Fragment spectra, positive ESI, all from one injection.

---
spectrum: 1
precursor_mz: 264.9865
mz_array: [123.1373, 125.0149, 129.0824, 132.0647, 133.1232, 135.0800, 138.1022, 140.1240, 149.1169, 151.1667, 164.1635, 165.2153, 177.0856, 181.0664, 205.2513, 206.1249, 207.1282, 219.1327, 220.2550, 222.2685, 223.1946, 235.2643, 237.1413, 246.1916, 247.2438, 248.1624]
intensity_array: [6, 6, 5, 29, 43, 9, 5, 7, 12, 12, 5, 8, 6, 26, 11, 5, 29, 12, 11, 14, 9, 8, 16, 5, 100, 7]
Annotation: No confident formula. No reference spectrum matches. tR 4902 s.

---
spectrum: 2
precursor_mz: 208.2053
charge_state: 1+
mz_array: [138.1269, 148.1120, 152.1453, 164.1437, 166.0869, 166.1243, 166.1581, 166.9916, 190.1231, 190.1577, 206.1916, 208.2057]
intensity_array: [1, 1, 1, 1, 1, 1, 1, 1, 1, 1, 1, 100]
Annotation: Precursor loses C3H6 to 166.1581. Fragments: 166.1581 C11H20N+, 164.1437 C11H18N+, 138.1269 C9H16N+. Ion formula probably C14H26N+. tR 4914 s.

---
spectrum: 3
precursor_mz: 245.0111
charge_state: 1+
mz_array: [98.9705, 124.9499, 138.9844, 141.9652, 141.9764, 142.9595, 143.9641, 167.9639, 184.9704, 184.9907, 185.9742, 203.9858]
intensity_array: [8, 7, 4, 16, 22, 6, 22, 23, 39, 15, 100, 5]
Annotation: Reads as inorganic or metal-containing ion. Estimated probability 0.80. tR 4915 s.

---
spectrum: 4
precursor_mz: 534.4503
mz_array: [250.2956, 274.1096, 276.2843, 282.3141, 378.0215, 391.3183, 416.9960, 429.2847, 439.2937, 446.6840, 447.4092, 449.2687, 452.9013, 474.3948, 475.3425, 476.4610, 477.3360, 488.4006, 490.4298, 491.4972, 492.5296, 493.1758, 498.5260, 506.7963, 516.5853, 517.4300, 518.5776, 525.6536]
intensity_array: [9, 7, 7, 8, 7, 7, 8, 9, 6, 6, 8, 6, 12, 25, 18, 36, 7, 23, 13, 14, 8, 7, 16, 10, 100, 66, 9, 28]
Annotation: Ion formula probably C33H60NO4+. Much of the strong signal is not assigned to this ion. tR 4923 s.

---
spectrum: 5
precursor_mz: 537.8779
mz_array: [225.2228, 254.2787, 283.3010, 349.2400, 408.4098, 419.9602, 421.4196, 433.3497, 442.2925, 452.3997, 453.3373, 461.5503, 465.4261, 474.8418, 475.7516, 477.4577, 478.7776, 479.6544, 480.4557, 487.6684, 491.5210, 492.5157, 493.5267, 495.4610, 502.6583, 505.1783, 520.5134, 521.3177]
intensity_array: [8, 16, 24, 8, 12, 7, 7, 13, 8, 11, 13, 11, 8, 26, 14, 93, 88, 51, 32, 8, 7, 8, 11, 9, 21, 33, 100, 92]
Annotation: Reads as inorganic or metal-containing ion. This scan alone may not settle the call. Estimated probability 0.78. tR 4934 s.

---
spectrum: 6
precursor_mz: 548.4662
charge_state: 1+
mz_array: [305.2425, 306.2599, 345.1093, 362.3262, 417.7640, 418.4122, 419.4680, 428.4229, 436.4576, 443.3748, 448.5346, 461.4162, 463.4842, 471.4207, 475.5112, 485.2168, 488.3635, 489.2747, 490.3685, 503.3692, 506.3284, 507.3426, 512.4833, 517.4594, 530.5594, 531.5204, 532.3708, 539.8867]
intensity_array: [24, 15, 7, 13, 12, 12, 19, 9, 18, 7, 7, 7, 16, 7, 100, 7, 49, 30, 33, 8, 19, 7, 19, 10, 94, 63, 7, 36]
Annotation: Peaks explained: 471.4207 C32H55O2+, 428.4229 C30H54N+, 362.3262 C20H44NO4+. Ion formula probably C34H62NO4+. Much of the strong signal is not assigned to this ion. tR 4947 s.

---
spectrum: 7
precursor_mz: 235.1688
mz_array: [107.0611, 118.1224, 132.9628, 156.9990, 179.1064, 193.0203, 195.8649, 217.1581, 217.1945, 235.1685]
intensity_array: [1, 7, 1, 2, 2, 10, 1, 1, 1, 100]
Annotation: Precursor loses C4H8 to 179.1064. Ion formula probably C15H23O2+. This spectrum alone may not be enough to confirm it. tR 4947 s.

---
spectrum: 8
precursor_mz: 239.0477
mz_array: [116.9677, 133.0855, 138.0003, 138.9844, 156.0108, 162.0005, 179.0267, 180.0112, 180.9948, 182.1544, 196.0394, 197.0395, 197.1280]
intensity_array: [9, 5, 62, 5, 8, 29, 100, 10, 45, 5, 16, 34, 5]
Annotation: Precursor loses C2H4O2 to 179.0267. Ranked ion formulas (unconfirmed): C10H11N2O3S+, score 0.68. If right, neutral C10H10N2O3S, [M+H]+. Assuming C10H11N2O3S+: fragment formulas: 180.9948 C8H5O3S+, 180.0112 C8H6NO2S+, 179.0267 C8H7N2OS+, 156.0108 C6H6NO2S+, 138.0003 C6H4NOS+. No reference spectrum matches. tR 4948 s.

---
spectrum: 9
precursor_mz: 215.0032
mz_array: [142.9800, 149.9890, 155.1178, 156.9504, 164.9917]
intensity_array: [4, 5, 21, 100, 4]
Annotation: Ranked ion formulas (unconfirmed): C8H8ClN2OS+, score 0.24. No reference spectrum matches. tR 4949 s.

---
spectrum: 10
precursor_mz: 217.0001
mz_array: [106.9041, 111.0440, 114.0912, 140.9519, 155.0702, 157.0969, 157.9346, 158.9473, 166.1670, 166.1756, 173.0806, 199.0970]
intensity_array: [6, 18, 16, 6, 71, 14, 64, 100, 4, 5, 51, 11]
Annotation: No confident formula. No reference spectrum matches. tR 4951 s.

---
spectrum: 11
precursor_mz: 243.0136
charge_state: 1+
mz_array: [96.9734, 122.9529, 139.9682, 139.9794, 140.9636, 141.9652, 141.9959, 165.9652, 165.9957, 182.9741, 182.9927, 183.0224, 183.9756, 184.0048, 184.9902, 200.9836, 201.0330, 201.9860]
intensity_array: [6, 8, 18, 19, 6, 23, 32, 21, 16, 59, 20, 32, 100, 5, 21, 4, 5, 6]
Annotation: Reads as inorganic or metal-containing ion. Estimated probability 0.80. tR 4969 s.

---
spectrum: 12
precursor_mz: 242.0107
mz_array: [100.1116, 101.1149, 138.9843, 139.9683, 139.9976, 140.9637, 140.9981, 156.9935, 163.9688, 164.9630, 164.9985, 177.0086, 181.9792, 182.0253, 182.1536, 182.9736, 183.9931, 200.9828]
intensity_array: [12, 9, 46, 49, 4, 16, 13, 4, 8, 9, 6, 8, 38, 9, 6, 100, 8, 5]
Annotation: Reads as inorganic or metal-containing ion. Estimated probability 0.80. tR 4976 s.

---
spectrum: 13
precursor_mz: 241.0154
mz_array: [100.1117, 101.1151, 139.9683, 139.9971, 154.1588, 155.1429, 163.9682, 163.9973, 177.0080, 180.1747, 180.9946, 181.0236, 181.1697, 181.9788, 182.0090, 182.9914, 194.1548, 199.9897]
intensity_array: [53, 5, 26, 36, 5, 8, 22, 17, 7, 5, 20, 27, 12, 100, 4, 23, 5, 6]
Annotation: Likely calcium adduct ion: CaC4H13N2O5S+. Estimated probability 0.69. tR 5003 s.

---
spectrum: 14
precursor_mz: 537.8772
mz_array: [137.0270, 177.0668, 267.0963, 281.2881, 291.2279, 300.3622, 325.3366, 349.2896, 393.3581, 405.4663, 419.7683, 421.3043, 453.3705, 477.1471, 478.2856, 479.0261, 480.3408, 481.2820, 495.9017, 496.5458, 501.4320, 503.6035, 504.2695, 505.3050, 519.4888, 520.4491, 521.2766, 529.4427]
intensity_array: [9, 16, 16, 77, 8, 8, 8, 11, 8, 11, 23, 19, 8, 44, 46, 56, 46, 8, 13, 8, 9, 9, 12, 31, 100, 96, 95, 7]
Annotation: Reads as inorganic or metal-containing ion. This scan alone may not settle the call. Estimated probability 0.78. tR 5005 s.

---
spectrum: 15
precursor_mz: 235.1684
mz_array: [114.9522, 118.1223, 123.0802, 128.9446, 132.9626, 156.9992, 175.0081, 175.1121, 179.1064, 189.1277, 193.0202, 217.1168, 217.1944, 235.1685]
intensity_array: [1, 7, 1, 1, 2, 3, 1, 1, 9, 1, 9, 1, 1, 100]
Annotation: Precursor loses C4H8 to 179.1064. Ion formula probably C15H23O2+. This spectrum alone may not be enough to confirm it. tR 5012 s.

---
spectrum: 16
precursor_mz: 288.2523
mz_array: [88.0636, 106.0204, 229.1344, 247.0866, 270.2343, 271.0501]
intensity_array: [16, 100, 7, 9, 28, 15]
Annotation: Ion formula probably C16H34NO3+. Much of the strong signal is not assigned to this ion. tR 5014 s.

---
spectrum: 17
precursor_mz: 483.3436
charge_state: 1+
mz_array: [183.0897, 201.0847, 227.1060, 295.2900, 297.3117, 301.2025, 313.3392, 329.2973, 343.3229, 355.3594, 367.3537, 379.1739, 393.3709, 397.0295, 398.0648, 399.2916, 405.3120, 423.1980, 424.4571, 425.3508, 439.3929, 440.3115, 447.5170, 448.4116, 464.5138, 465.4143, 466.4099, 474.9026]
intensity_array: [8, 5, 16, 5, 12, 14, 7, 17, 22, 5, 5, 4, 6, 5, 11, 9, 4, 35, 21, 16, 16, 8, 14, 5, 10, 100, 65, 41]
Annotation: Ion formula probably C29H48NaO4+. Another ion of the same compound would help confirm this. Much of the strong signal is not assigned to this ion. tR 5021 s.

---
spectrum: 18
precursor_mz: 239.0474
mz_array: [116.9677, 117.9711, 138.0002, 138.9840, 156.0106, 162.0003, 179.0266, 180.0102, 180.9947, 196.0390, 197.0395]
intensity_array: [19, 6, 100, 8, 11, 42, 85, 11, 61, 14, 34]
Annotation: Precursor loses C2H4O2 to 179.0266. Ranked ion formulas (unconfirmed): C10H11N2O3S+, score 0.48. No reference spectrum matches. tR 5022 s.

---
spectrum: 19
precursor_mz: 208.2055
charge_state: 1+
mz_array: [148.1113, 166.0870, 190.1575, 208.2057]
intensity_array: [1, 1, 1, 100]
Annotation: Ion formula probably C14H26N+. tR 5037 s.

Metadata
Source: Papio anubis
Mass spectrometer: LTQ Orbitrap Velos (Thermo Scientific)
Preparation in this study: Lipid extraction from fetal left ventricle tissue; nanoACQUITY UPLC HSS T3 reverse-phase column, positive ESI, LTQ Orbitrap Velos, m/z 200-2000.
This injection: material: fetal cardiac tissue
Dataset: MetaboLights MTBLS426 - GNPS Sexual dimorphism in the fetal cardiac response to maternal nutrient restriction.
